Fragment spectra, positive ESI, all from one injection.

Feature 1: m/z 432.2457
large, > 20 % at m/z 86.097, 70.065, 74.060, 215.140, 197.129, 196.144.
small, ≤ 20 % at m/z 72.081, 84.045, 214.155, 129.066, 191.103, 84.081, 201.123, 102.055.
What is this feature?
C18H34N5O7+; most likely C18H33N5O7 as [M+H]+. No structure assigned. This scan alone may not settle the call. It comes off at 0.7 min.
Structure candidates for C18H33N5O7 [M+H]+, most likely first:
  CC(C)CC(NC(=O)C(N)CCC(N)=O)C(=O)NC(C)C(=O)NC(C(=O)O)C(C)O (in silico) (0.11)
  CCC(C)C(NC(=O)C(N)CCC(N)=O)C(=O)NC(C)C(=O)NC(C(=O)O)C(C)O (in silico) (0.03)
  none of these (0.86)
Assigned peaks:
  m/z 70.065 C4H8N+
  m/z 72.081 C4H10N+
  m/z 74.060 C3H8NO+
  m/z 84.045 C4H6NO+
  m/z 84.081 C5H10N+
  m/z 86.097 C5H12N+
  m/z 102.055 C4H8NO2+
  m/z 129.066 C5H9N2O2+
  m/z 191.103 C7H15N2O4+
  m/z 196.144 C10H18N3O+
  m/z 197.129 C10H17N2O2+
  m/z 201.123 C9H17N2O3+
  m/z 214.155 C10H20N3O2+
  m/z 215.140 C10H19N2O3+

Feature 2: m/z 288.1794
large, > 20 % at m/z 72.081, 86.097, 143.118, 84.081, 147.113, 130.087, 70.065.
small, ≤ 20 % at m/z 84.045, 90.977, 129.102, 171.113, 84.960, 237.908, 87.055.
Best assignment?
C14H26NO5+; most likely C14H25NO5 as [M+H]+. No structure assigned. This scan alone may not settle the call. It comes off at 1.2 min.
Assigned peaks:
  m/z 70.065 C4H8N+
  m/z 72.081 C4H10N+
  m/z 84.045 C4H6NO+
  m/z 84.081 C5H10N+
  m/z 86.097 C5H12N+
  m/z 130.087 C6H12NO2+ (C8H14O3 lost)

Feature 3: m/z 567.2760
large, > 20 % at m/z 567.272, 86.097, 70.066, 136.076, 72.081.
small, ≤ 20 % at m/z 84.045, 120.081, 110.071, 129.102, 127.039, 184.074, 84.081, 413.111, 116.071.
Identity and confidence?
Small ions: 136.076 C8H10NO+, 129.102 C6H13N2O+, 127.039 C6H7O3+, 120.081 C8H10N+, 116.071 C5H10NO2+, 110.071 C5H8N3+, 86.097 C5H12N+, 84.081 C5H10N+, 84.045 C4H6NO+, 72.081 C4H10N+, 70.066 C4H8N+. Often a marker: 136.076 (tyrosine immonium), 120.081 (phenylalanine immonium), 110.071 (histidine immonium); isomers are possible. It comes off at 2.3 min.

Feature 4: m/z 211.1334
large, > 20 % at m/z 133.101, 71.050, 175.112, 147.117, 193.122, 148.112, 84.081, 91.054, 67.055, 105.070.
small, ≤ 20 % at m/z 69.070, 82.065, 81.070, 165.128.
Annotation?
Losses from the precursor: H2O to 193.122, 2 H2O to 175.112, CH2O2 + H2O to 147.117. Small ions: 165.128 C11H17O+, 148.112 C10H14N+, 147.117 C11H15+, 133.101 C10H13+, 105.070 C8H9+, 91.054 C7H7+, 81.070 C6H9+, 71.050 C4H7O+, 69.070 C5H9+, 67.055 C5H7+. Often a marker: 91.054 (benzyl or tropylium); isomers are possible. It comes off at 2.4 min.

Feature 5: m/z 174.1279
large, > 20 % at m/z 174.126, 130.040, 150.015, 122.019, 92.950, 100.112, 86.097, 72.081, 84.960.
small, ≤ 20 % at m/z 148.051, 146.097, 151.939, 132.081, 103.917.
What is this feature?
Losses from the precursor: C2H4 to 146.097, C3H6 to 132.081. Small ions: 146.097 C10H12N+, 132.081 C9H10N+. It comes off at 6.4 min.

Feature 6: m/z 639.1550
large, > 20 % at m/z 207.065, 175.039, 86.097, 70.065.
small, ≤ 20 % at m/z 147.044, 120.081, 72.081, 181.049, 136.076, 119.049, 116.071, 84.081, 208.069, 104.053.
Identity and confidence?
Small ions: 136.076 C8H10NO+, 120.081 C8H10N+, 116.071 C5H10NO2+, 86.097 C5H12N+, 84.081 C5H10N+, 72.081 C4H10N+, 70.065 C4H8N+. Often a marker: 120.081 (phenylalanine immonium), 86.097 (leucine or isoleucine immonium), 70.065 (proline immonium); isomers are possible. It comes off at 3.1 min.

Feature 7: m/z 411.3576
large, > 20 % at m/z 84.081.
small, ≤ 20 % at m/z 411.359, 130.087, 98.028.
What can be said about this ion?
A weak lead: FA 18:1 amide of lysine, C24H46N2O3, [M+H]+. It comes off at 6.3 min.
Assigned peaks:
  m/z 84.081 C5H10N+
  m/z 130.087 C6H12NO2+
  m/z 411.359 C24H47N2O3+ (precursor)

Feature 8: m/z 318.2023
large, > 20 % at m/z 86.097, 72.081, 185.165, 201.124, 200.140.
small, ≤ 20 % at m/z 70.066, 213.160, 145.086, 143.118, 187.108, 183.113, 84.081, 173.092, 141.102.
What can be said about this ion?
C14H28N3O5+; most likely C14H27N3O5 as [M+H]+. No structure assigned. Class: Polypeptides. This scan alone may not settle the call. It comes off at 0.5 min.
Structure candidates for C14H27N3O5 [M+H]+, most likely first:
  Val-Ile-Ser, CCC(C)C(NC(=O)C(N)C(C)C)C(=O)NC(CO)C(=O)O (0.12)
  Val-Leu-Ser, CC(C)CC(NC(=O)C(N)C(C)C)C(=O)NC(CO)C(=O)O (0.06)
  Ile-Val-Ser, CCC(C)C(N)C(=O)NC(C(=O)NC(CO)C(=O)O)C(C)C (0.05)
  Leu-Val-Ser, CC(C)CC(N)C(=O)NC(C(=O)NC(CO)C(=O)O)C(C)C (0.03)
  none of these (0.74)
Assigned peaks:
  m/z 70.066 C4H8N+
  m/z 72.081 C4H10N+
  m/z 84.081 C5H10N+
  m/z 86.097 C5H12N+
  m/z 141.102 C7H13N2O+ (C7H15NO4 lost)
  m/z 143.118 C7H15N2O+ (C7H13NO4 lost)
  m/z 145.086 C7H13O3+ (C7H15N3O2 lost)
  m/z 173.092 C7H13N2O3+ (C7H15NO2 lost)
  m/z 183.113 C9H15N2O2+ (C5H13NO3 lost)
  m/z 185.165 C10H21N2O+ (C4H7NO4 lost)
  m/z 187.108 C8H15N2O3+ (C6H13NO2 lost)
  m/z 200.140 C9H18N3O2+ (C5H10O3 lost)
  m/z 201.124 C9H17N2O3+ (C5H11NO2 lost)
  m/z 213.160 C11H21N2O2+ (C3H7NO3 lost)

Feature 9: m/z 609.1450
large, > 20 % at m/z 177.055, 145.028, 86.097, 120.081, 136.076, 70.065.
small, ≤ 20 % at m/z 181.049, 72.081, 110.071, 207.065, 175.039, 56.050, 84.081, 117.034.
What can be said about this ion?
Small ions: 136.076 C8H10NO+, 120.081 C8H10N+, 110.071 C5H8N3+, 86.097 C5H12N+, 72.081 C4H10N+, 70.065 C4H8N+, 56.050 C3H6N+. Often a marker: 136.076 (tyrosine immonium), 120.081 (phenylalanine immonium), 86.097 (leucine or isoleucine immonium); isomers are possible. It comes off at 3.2 min.

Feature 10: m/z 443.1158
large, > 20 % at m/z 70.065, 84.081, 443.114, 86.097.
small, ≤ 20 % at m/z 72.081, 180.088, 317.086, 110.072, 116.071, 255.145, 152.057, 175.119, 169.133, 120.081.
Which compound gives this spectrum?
Small ions: 120.081 C8H10N+, 116.071 C5H10NO2+, 86.097 C5H12N+, 84.081 C5H10N+, 72.081 C4H10N+, 70.065 C4H8N+. Often a marker: 86.097 (leucine or isoleucine immonium), 84.081 (lysine or pipecolate immonium), 70.065 (proline immonium); isomers are possible. It comes off at 0.6 min.

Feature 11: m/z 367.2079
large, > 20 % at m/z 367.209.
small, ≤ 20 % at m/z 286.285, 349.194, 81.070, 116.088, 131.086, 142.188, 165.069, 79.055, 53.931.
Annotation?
Tentative composition C18H32NaO6+. Another ion of the same compound would help confirm this. It comes off at 4.5 min.

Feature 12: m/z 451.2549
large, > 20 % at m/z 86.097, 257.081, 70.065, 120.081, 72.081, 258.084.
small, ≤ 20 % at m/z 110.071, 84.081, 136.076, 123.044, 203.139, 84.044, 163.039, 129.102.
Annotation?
Small ions: 136.076 C8H10NO+, 120.081 C8H10N+, 110.071 C5H8N3+, 86.097 C5H12N+, 84.081 C5H10N+, 84.044 C4H6NO+, 72.081 C4H10N+, 70.065 C4H8N+. Often a marker: 120.081 (phenylalanine immonium), 110.071 (histidine immonium), 86.097 (leucine or isoleucine immonium); isomers are possible. Candidate ion formulas, none certain: C22H35N4O6+ 0.19. It comes off at 2.9 min.

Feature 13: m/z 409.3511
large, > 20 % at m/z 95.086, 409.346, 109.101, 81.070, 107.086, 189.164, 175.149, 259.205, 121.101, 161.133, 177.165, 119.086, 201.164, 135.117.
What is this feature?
Small ions: 161.133 C12H17+, 135.117 C10H15+, 121.101 C9H13+, 119.086 C9H11+, 109.101 C8H13+, 107.086 C8H11+, 95.086 C7H11+, 81.070 C6H9+. It comes off at 6.6 min.

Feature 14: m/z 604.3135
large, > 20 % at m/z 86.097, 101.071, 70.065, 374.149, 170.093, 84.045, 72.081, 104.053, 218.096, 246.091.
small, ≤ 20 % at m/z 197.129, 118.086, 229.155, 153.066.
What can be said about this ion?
Small ions: 170.093 C7H12N3O2+, 153.066 C7H9N2O2+, 118.086 C5H12NO2+, 101.071 C4H9N2O+, 86.097 C5H12N+, 84.045 C4H6NO+, 72.081 C4H10N+, 70.065 C4H8N+. Often a marker: 86.097 (leucine or isoleucine immonium), 84.045 (glutamate or glutamine fragment), 70.065 (proline immonium); isomers are possible. It comes off at 2.8 min.

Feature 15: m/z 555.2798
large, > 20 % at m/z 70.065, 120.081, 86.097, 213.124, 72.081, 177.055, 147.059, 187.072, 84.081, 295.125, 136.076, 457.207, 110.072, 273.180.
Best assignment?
Small ions: 120.081 C8H10N+, 86.097 C5H12N+, 84.081 C5H10N+, 72.081 C4H10N+, 70.065 C4H8N+. Often a marker: 120.081 (phenylalanine immonium), 86.097 (leucine or isoleucine immonium), 84.081 (lysine or pipecolate immonium); isomers are possible. It comes off at 2.8 min.

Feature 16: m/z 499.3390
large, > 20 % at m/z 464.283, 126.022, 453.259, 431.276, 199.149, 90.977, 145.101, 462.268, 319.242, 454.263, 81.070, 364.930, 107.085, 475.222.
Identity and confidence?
Losses from the precursor: C5H8 to 431.276. Small ions: 145.101 C11H13+, 107.085 C8H11+, 81.070 C6H9+. It comes off at 4.8 min.

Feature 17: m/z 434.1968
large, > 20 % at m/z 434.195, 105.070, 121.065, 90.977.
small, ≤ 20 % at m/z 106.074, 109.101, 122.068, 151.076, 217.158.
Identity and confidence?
Small ions: 121.065 C8H9O+, 109.101 C8H13+, 105.070 C8H9+. It comes off at 5.5 min.

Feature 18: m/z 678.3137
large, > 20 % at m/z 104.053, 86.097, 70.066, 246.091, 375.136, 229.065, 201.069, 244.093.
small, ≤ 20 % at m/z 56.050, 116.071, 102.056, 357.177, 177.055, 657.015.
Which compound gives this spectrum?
Small ions: 116.071 C5H10NO2+, 102.056 C4H8NO2+, 86.097 C5H12N+, 70.066 C4H8N+, 56.050 C3H6N+. Often a marker: 86.097 (leucine or isoleucine immonium), 70.066 (proline immonium); isomers are possible. It comes off at 2.3 min.

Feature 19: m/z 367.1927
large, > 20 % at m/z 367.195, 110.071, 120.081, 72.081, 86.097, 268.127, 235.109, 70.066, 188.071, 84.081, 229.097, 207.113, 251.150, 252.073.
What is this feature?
Small ions: 120.081 C8H10N+, 110.071 C5H8N3+, 86.097 C5H12N+, 84.081 C5H10N+, 72.081 C4H10N+, 70.066 C4H8N+. Often a marker: 120.081 (phenylalanine immonium), 110.071 (histidine immonium), 86.097 (leucine or isoleucine immonium); isomers are possible. It comes off at 0.7 min.

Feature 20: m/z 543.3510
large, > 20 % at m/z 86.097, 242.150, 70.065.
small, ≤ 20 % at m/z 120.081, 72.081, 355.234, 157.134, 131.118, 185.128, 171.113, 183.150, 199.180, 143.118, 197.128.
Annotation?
C25H47N6O7+; most likely C25H46N6O7 as [M+H]+. No structure assigned. It comes off at 3.2 min.
Assigned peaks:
  m/z 70.065 C4H8N+
  m/z 72.081 C4H10N+
  m/z 86.097 C5H12N+
  m/z 120.081 C8H10N+
  m/z 131.118 C6H15N2O+
  m/z 143.118 C7H15N2O+
  m/z 157.134 C8H17N2O+
  m/z 171.113 C8H15N2O2+
  m/z 183.150 C10H19N2O+
  m/z 185.128 C9H17N2O2+
  m/z 197.128 C10H17N2O2+
  m/z 199.180 C11H23N2O+
  m/z 242.150 C11H20N3O3+
  m/z 355.234 C17H31N4O4+ (C8H16N2O3 lost)

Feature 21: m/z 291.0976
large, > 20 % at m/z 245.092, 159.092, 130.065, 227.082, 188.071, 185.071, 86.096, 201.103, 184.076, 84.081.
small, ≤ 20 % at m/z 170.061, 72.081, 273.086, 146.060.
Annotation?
[M+H]+ of C14H14N2O5; best candidate, uncertain: Malonyltryptophan, O=C(O)CC(=O)NC(Cc1c[nH]c2ccccc12)C(=O)O. Class: Carboxylic acids and derivatives. It comes off at 2.8 min.
Structure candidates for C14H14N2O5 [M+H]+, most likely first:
  Malonyltryptophan, O=C(O)CC(=O)NC(Cc1c[nH]c2ccccc12)C(=O)O (0.58)
  none of these (0.42)
Assigned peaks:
  m/z 72.081 C4H10N+
  m/z 84.081 C5H10N+
  m/z 130.065 C9H8N+ (C5H7NO5 lost)
  m/z 146.060 C9H8NO+ (C5H7NO4 lost)
  m/z 159.092 C10H11N2+ (C4H4O5 lost)
  m/z 170.061 C11H8NO+ (C3H7NO4 lost)
  m/z 184.076 C12H10NO+ (C2H5NO4 lost)
  m/z 185.071 C11H9N2O+ (C3H6O4 lost)
  m/z 188.071 C11H10NO2+ (C3H5NO3 lost)
  m/z 201.103 C12H13N2O+ (C2H2O4 lost)
  m/z 227.082 C13H11N2O2+ (CH2O2 + H2O lost)
  m/z 245.092 C13H13N2O3+ (CH2O2 lost)
  m/z 273.086 C14H13N2O4+ (H2O lost)

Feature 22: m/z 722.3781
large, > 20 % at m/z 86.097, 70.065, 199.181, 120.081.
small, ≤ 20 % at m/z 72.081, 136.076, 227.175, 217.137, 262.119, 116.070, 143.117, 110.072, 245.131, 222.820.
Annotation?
Small ions: 136.076 C8H10NO+, 120.081 C8H10N+, 116.070 C5H10NO2+, 86.097 C5H12N+, 72.081 C4H10N+, 70.065 C4H8N+. Often a marker: 136.076 (tyrosine immonium), 120.081 (phenylalanine immonium), 86.097 (leucine or isoleucine immonium); isomers are possible. It comes off at 3.0 min.

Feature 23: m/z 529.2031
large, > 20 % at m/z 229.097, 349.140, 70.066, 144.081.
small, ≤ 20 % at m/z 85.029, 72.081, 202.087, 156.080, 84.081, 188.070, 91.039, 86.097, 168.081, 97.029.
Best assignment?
C23H33N2O12+; most likely C23H32N2O12 as [M+H]+. No structure assigned. This scan alone may not settle the call. It comes off at 0.7 min.
Assigned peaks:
  m/z 70.066 C4H8N+
  m/z 72.081 C4H10N+
  m/z 84.081 C5H10N+
  m/z 85.029 C4H5O2+
  m/z 86.097 C5H12N+
  m/z 91.039 C3H7O3+
  m/z 97.029 C5H5O2+
  m/z 144.081 C10H10N+
  m/z 156.080 C11H10N+
  m/z 168.081 C12H10N+
  m/z 188.070 C11H10NO2+
  m/z 202.087 C12H12NO2+
  m/z 229.097 C13H13N2O2+
  m/z 349.140 C17H21N2O6+ (C6H12O6 lost)

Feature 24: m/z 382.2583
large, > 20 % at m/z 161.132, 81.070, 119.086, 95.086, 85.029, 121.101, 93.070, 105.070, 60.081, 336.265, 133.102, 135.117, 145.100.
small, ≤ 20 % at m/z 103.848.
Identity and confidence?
Candidate ion formulas, none certain: C21H36NO5+ 0.88. If C21H36NO5+: assigned ions: 161.132 C12H17+, 135.117 C10H15+, 133.102 C10H13+, 121.101 C9H13+, 119.086 C9H11+, 105.070 C8H9+, 95.086 C7H11+, 93.070 C7H9+, 85.029 C4H5O2+, 81.070 C6H9+, 60.081 C3H10N+. It comes off at 4.5 min.

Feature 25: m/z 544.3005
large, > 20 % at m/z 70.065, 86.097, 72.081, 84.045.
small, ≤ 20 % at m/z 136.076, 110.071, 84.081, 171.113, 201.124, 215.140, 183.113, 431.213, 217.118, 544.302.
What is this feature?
Tentative composition C24H42N5O9+. This spectrum alone may not be enough to confirm it. It comes off at 2.4 min.
Assigned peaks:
  m/z 70.065 C4H8N+
  m/z 72.081 C4H10N+
  m/z 84.045 C4H6NO+
  m/z 84.081 C5H10N+
  m/z 86.097 C5H12N+
  m/z 110.071 C5H8N3+
  m/z 136.076 C8H10NO+
  m/z 171.113 C8H15N2O2+
  m/z 183.113 C9H15N2O2+
  m/z 201.124 C9H17N2O3+
  m/z 215.140 C10H19N2O3+
  m/z 217.118 C9H17N2O4+
  m/z 431.213 C18H31N4O8+ (C6H11NO lost)
  m/z 544.302 C24H42N5O9+ (precursor)

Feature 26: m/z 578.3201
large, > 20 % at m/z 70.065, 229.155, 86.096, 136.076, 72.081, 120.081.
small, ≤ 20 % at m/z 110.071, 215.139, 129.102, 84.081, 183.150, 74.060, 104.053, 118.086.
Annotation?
C28H44N5O8+; most likely C28H43N5O8 as [M+H]+. No structure assigned. Class: Polypeptides. It comes off at 2.9 min.
Assigned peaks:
  m/z 70.065 C4H8N+
  m/z 72.081 C4H10N+
  m/z 74.060 C3H8NO+
  m/z 84.081 C5H10N+
  m/z 86.096 C5H12N+
  m/z 110.071 C5H8N3+
  m/z 118.086 C5H12NO2+
  m/z 120.081 C8H10N+
  m/z 129.102 C6H13N2O+
  m/z 136.076 C8H10NO+
  m/z 183.150 C10H19N2O+
  m/z 215.139 C10H19N2O3+
  m/z 229.155 C11H21N2O3+

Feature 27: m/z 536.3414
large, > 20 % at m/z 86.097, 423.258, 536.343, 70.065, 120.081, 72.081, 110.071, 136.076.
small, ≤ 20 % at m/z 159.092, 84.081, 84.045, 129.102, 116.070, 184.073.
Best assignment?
C25H47N5NaO6+; most likely C25H47N5O6 as [M+Na]+. No structure assigned. It comes off at 3.4 min.
Assigned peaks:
  m/z 70.065 C4H8N+
  m/z 72.081 C4H10N+
  m/z 84.045 C4H6NO+
  m/z 84.081 C5H10N+
  m/z 86.097 C5H12N+
  m/z 110.071 C5H8N3+
  m/z 116.070 C5H10NO2+
  m/z 120.081 C8H10N+
  m/z 129.102 C6H13N2O+
  m/z 136.076 C8H10NO+
  m/z 159.092 C10H11N2+
  m/z 184.073 C10H11NNaO+
  m/z 423.258 C19H36N4NaO5+ (C6H11NO lost)
  m/z 536.343 C25H47N5NaO6+ (precursor)

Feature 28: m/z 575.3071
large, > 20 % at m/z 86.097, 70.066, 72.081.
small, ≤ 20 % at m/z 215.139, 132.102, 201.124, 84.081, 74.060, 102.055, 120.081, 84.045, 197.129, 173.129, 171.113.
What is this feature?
Small ions: 132.102 C6H14NO2+, 120.081 C8H10N+, 102.055 C4H8NO2+, 86.097 C5H12N+, 84.081 C5H10N+, 84.045 C4H6NO+, 74.060 C3H8NO+, 72.081 C4H10N+, 70.066 C4H8N+. Often a marker: 86.097 (leucine or isoleucine immonium), 70.066 (proline immonium); isomers are possible. Candidate ion formulas, none certain: C29H43N4O8+ 0.09. It comes off at 2.8 min.

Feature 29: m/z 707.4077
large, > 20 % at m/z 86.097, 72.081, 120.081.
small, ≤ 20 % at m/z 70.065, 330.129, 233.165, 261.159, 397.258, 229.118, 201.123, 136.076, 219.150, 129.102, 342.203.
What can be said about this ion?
Small ions: 136.076 C8H10NO+, 120.081 C8H10N+, 86.097 C5H12N+, 72.081 C4H10N+, 70.065 C4H8N+. Often a marker: 120.081 (phenylalanine immonium), 86.097 (leucine or isoleucine immonium), 70.065 (proline immonium); isomers are possible. It comes off at 3.7 min.
